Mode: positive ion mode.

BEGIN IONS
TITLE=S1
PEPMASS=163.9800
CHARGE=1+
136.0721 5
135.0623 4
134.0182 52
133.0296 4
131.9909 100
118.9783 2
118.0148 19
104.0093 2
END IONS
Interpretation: Likely chromium adduct ion: CrC5H6NO2+. A better scan would help confirm this. Estimated probability 0.69. It comes off at 1163 s.

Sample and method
Sample origin: Homo sapiens
Acquired on: LTQ Orbitrap Velos (Thermo Scientific)
Study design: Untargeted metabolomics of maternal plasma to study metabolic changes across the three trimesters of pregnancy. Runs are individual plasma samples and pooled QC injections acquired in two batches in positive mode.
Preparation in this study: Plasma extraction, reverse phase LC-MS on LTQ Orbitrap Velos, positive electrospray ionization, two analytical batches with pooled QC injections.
Material: maternal plasma
Study: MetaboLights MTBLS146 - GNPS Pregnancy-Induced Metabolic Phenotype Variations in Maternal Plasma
